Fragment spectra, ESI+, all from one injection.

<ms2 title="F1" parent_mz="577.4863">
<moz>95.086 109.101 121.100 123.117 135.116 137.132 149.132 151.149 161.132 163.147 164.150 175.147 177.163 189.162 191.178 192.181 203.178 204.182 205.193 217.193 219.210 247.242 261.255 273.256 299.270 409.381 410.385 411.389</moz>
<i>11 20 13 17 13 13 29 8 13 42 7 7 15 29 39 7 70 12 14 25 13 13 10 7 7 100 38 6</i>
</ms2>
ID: Fragments with one fitting formula: 151.149 C11H19+, 95.086 C7H11+. Retention time: 1126 s.

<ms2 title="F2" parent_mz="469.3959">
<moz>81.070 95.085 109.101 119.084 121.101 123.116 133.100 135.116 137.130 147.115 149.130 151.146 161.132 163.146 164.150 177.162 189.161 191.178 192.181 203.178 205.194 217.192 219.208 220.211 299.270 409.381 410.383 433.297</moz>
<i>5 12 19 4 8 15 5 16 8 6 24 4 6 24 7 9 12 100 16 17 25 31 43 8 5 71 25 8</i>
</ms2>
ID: Formula candidates: C27H53N2O4+ 0.09. Retention time: 1127 s.

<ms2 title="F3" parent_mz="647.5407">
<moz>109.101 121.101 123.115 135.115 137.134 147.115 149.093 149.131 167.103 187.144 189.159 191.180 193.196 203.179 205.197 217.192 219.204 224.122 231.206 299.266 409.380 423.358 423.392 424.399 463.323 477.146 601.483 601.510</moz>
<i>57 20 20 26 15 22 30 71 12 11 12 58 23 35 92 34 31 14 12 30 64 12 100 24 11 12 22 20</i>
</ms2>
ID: Tentative composition C40H72NO5+. What was isolated is the M+1 isotope of that ion. Retention time: 1128 s.

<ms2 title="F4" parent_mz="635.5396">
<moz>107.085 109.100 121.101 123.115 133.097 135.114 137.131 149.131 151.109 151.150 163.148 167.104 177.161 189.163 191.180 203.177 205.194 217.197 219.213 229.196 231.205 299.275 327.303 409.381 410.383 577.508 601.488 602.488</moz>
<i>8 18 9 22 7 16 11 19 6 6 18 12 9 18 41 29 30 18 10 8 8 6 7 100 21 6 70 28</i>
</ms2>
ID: Tentative composition C43H71O3+. Retention time: 1129 s.
Fragment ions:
409.381 C30H49+
327.303 C24H39+
299.275 C22H35+
229.196 C17H25+
219.213 C16H27+
217.197 C16H25+
205.194 C15H25+
203.177 C15H23+
191.180 C14H23+
189.163 C14H21+
163.148 C12H19+
149.131 C11H17+
137.131 C10H17+
123.115 C9H15+
121.101 C9H13+
109.100 C8H13+
107.085 C8H11+

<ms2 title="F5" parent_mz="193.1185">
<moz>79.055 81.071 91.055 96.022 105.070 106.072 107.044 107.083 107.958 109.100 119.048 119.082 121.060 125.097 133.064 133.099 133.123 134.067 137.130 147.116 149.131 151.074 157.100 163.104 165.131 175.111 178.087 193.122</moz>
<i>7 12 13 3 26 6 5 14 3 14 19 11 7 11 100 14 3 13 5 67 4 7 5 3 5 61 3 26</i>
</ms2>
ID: Precursor loses C2H4O2 to 133.099. Fragments with one fitting formula: 81.071 C6H9+. Retention time: 1129 s.

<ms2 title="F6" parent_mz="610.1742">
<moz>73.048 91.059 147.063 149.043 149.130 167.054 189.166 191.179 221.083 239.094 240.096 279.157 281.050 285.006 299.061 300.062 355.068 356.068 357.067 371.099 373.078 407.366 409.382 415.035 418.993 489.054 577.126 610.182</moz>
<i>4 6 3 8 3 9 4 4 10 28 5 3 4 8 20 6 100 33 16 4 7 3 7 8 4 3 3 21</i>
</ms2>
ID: Reads as siloxane background ion. Retention time: 1132 s.

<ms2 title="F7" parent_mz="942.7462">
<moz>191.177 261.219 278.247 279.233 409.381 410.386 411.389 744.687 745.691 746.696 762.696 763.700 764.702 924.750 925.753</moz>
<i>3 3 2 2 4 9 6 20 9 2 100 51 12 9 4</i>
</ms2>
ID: A weak lead: HexCer 48:2;O5, C54H103NO11, [M+H]+. Retention time: 1134 s.
Fragment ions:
924.750 C54H102NO10+
763.700 C52H91O3+
762.696 C48H92NO5+
744.687 C48H90NO4+
409.381 C30H49+

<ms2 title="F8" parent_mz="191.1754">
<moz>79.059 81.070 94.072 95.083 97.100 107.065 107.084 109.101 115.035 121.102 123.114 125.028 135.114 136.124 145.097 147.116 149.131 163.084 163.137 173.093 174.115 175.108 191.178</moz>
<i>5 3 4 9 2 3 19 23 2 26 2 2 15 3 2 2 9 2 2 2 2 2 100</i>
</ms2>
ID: Fragments with one fitting formula: 97.100 C7H13+. Retention time: 1137 s.

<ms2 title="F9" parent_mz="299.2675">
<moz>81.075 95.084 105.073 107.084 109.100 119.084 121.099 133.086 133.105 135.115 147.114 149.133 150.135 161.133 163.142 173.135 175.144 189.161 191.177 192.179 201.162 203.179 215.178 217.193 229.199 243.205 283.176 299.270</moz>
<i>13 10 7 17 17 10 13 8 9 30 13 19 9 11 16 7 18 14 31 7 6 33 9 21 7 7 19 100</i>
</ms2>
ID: Precursor loses C4H8 to 243.205. Fragments with one fitting formula: 163.142 C7H19N2O2+. Formula candidates: C17H35N2O2+ 0.30. Retention time: 1143 s.

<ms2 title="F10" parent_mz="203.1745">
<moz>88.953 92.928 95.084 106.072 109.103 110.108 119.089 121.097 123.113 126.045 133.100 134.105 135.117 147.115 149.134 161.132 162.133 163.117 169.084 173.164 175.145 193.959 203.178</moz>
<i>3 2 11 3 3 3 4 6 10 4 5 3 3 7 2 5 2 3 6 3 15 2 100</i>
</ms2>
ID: Precursor loses CH2O to 173.164. Retention time: 1144 s.

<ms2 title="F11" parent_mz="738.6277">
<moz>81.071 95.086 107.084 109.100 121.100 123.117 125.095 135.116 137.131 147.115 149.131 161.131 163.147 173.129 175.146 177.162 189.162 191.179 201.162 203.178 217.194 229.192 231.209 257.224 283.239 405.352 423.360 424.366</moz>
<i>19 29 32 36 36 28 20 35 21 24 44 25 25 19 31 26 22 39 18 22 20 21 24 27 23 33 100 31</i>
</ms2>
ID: Fragments with one fitting formula: 123.117 C9H15+, 81.071 C6H9+. Retention time: 1146 s.

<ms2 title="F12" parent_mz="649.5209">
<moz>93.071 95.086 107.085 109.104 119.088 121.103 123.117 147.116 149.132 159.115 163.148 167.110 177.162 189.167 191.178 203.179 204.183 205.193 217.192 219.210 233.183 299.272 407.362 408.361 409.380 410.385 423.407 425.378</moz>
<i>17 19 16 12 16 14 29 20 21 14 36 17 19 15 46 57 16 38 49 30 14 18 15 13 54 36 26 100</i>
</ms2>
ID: Fragments with one fitting formula: 95.086 C7H11+, 93.071 C7H9+. Retention time: 1154 s.

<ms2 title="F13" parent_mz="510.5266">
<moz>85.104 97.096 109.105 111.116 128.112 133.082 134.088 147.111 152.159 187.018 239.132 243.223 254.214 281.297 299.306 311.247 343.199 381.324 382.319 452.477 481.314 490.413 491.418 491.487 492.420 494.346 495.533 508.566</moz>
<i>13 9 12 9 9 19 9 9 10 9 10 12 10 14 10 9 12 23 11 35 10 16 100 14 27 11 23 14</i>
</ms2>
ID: Fragments with one fitting formula: 147.111 C6H15N2O2+, 111.116 C8H15+. Retention time: 1154 s.

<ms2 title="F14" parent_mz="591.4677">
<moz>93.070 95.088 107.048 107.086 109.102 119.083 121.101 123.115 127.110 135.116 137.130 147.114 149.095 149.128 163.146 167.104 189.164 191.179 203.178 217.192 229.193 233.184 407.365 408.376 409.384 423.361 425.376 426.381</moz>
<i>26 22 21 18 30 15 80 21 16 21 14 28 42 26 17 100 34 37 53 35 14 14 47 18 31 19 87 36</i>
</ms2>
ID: Fragments with one fitting formula: 109.102 C8H13+, 107.086 C8H11+. Retention time: 1156 s.

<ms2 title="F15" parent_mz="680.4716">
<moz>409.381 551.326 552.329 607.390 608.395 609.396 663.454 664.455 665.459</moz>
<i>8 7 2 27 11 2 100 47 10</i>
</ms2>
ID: Tentative composition C42H67NO4P+. This scan alone may not settle the call. Retention time: 1160 s.
Fragment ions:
663.454 C42H64O4P+
607.390 C38H56O4P+
551.326 C34H48O4P+
409.381 C30H49+

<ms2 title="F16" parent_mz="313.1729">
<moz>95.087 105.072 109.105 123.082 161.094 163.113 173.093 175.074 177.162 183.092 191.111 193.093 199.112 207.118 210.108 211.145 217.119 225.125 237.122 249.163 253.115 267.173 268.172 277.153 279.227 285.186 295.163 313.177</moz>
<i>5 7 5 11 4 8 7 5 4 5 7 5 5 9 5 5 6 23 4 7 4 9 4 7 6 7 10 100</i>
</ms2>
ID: Precursor loses H2O to 295.163, 2 H2O to 277.153. Fragments with one fitting formula: 95.087 C7H11+. Formula candidates: C15H25N2O5+ 0.11. Retention time: 1165 s.

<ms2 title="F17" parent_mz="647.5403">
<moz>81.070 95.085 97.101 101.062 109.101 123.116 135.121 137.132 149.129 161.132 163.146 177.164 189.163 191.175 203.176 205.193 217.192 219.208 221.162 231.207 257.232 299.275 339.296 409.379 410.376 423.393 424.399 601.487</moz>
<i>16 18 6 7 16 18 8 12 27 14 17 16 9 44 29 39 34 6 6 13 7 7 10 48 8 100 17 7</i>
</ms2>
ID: Fragments with one fitting formula: 97.101 C7H13+. Retention time: 1170 s.

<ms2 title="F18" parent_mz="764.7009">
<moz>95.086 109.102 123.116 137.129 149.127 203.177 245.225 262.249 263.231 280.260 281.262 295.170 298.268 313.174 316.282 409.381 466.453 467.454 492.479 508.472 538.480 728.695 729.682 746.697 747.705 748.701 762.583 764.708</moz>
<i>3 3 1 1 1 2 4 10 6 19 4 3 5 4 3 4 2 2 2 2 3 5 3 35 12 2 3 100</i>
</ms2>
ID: Fragments with one fitting formula: 109.102 C8H13+, 95.086 C7H11+. Retention time: 1172 s.

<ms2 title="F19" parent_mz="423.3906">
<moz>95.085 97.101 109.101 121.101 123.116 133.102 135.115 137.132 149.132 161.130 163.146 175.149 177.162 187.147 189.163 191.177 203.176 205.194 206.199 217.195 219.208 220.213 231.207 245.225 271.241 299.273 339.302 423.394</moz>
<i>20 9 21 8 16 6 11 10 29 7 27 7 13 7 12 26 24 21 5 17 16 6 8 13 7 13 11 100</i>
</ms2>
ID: Fragments with one fitting formula: 97.101 C7H13+. Formula candidates: C26H51N2O2+ 0.20. Retention time: 1186 s.

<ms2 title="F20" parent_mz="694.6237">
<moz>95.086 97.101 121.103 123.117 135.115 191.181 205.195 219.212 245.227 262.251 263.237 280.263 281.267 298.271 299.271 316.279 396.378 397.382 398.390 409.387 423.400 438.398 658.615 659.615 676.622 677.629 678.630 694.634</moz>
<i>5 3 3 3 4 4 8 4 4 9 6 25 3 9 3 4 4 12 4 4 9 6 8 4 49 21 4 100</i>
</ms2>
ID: Fragments with one fitting formula: 123.117 C9H15+, 97.101 C7H13+, 95.086 C7H11+. Retention time: 1188 s.

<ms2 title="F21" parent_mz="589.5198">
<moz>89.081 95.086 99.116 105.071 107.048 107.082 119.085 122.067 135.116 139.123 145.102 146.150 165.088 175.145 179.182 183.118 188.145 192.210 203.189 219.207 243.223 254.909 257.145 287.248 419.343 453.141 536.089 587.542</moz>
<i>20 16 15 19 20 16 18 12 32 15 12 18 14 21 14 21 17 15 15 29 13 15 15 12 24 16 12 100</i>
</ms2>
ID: Tentative composition C38H69O4+. Much of the strong signal is not assigned to this ion. Retention time: 1198 s.

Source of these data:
Species: Euphorbia lathyris
Acquired on: Maxis II q-TOF
Preparation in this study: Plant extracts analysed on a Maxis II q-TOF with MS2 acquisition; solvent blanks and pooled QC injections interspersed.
Material: stem
Data set: Various plant parts
